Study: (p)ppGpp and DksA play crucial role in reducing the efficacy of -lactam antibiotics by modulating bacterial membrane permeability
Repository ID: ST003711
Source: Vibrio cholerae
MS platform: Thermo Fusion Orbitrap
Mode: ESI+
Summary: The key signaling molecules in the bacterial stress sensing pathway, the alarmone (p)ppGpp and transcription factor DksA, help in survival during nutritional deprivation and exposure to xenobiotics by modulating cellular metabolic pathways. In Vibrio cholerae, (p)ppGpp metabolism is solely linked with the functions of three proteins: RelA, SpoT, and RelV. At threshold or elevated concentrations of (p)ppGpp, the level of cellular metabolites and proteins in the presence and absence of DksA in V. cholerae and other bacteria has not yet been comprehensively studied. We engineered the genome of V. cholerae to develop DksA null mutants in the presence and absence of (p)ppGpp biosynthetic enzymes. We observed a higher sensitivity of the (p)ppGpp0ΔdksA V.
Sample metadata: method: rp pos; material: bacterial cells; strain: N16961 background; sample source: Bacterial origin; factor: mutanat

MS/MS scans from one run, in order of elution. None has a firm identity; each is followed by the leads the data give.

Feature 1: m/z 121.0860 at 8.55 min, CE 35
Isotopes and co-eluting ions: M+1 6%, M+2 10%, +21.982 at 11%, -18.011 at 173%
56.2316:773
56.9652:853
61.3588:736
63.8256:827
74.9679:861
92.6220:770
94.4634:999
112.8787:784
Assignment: Tentative composition C5H13O3+. Some main peaks are unassigned, so the spectrum may be mixed.

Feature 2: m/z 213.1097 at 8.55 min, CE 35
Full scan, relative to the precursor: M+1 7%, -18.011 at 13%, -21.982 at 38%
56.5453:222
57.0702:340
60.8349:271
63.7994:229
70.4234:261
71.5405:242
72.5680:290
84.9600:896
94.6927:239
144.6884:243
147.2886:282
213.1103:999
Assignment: Ion formula C9H18NaO4+; adduct and structure open. Another ion of the same compound would help confirm this. Some main peaks are unassigned, so the spectrum may be mixed.

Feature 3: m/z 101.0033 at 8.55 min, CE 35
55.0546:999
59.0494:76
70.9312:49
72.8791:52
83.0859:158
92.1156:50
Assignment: Ion formula C2H6NaOS+; adduct and structure open. Another ion of the same compound would help confirm this. Some main peaks are unassigned, so the spectrum may be mixed. The spectrum may be mixed.

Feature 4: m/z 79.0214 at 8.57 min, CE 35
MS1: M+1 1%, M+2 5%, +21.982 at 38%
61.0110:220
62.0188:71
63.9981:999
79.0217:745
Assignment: [M+H]+ of C2H6OS: Dimethyl sulfoxide, C[S+](C)[O-]. Estimated probability 0.90.
Candidates for C2H6OS [M+H]+, with the chance of each: 0.90 Dimethyl sulfoxide, C[S+](C)[O-]; 0.10 other
Peak formulas, by exact mass: 79.0217 C2H7OS+ (precursor); 61.0110 C2H5S+ (H2O lost)

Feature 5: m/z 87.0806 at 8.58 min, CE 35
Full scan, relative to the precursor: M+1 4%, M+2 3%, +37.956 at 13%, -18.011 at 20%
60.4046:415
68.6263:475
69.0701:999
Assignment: Ion formula C5H11O+; adduct and structure open. A better scan would help confirm this. Estimated probability 0.98.
Candidates for C5H10O [M+H]+, with the chance of each: 0.13 Cyclopentanol, OC1CCCC1; 0.06 2-methyl-3-buten-2-ol, C=CC(C)(C)O; 0.81 other
Peak formulas, by exact mass: 69.0701 C5H9+ (H2O lost)

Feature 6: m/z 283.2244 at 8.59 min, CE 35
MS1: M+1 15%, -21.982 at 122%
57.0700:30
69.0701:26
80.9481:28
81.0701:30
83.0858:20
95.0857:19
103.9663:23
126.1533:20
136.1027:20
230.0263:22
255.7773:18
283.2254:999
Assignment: Ion formula C15H32NaO3+; adduct and structure open. Another ion of the same compound would help confirm this.

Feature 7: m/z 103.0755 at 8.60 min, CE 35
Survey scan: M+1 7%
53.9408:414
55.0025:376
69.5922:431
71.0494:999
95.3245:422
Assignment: C5H11O2+; most likely C5H10O2 as [M+H]+. No structure assigned. Some main peaks are unassigned, so the spectrum may be mixed.

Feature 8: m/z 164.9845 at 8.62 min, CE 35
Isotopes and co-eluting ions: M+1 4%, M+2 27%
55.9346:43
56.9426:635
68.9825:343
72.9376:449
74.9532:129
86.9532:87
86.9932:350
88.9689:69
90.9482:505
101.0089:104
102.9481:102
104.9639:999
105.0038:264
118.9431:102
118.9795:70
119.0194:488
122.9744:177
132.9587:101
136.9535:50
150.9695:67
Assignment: Reads as inorganic or metal-containing ion. Estimated probability 0.80.

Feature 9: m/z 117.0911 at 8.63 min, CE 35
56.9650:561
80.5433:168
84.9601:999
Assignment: Tentative composition C6H13O2+. A better scan would help confirm this. Some main peaks are unassigned, so the spectrum may be mixed. The spectrum may be mixed.

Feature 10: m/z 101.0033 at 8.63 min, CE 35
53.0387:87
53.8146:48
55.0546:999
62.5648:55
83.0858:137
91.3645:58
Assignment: Ion formula C2H6NaOS+; adduct and structure open. Another ion of the same compound would help confirm this. Some main peaks are unassigned, so the spectrum may be mixed. The spectrum may be mixed.

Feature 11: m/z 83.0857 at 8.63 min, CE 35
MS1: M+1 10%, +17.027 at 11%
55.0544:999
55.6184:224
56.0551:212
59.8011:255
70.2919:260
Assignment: Ion formula C6H11+; adduct and structure open. A better scan would help confirm this. Estimated probability 0.97.
Candidates for C6H12O [M+H-H2O]+, with the chance of each: 0.14 1-hexen-3-ol, C=CC(O)CCC; 0.06 3-Hexen-1-ol, CCC=CCCO; 0.04 Cyclohexanol, OC1CCCCC1; 0.04 3-Methyl-1-penten-3-ol, C=CC(C)(O)CC; 0.72 other
Peak formulas, by exact mass: 55.0544 C4H7+ (C2H4 lost)

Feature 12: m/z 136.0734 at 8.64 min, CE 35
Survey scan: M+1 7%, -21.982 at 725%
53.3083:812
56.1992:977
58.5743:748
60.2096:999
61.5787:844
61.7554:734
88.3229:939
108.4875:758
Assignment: Ion formula C6H11NNaO+; adduct and structure open. Another ion of the same compound would help confirm this. Some main peaks are unassigned, so the spectrum may be mixed.

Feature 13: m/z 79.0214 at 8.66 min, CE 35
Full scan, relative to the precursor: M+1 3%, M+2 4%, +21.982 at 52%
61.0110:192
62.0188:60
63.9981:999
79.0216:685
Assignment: [M+H]+ of C2H6OS: Dimethyl sulfoxide, C[S+](C)[O-]. Estimated probability 0.91.
Candidates for C2H6OS [M+H]+, with the chance of each: 0.91 Dimethyl sulfoxide, C[S+](C)[O-]; 0.09 other
Peak formulas, by exact mass: 79.0216 C2H7OS+ (precursor); 61.0110 C2H5S+ (H2O lost)

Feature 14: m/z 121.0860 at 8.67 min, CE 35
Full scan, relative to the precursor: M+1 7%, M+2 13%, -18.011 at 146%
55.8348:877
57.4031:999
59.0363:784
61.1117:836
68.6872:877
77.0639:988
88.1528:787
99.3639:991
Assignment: Tentative composition C5H13O3+. A better scan would help confirm this. Some main peaks are unassigned, so the spectrum may be mixed.

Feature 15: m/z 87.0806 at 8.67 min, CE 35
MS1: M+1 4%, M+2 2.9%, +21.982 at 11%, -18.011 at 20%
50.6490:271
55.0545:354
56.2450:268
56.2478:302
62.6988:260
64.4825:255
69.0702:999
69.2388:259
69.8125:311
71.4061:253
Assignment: C5H11O+; most likely C5H10O as [M+H]+. No structure assigned. Some main peaks are unassigned, so the spectrum may be mixed.

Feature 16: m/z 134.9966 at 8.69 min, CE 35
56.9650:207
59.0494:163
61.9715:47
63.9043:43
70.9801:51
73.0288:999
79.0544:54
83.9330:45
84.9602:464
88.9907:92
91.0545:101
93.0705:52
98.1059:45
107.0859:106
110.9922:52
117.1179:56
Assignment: Reads as metal adduct ion. A better scan would help confirm this. Estimated probability 0.83. The spectrum may be mixed.
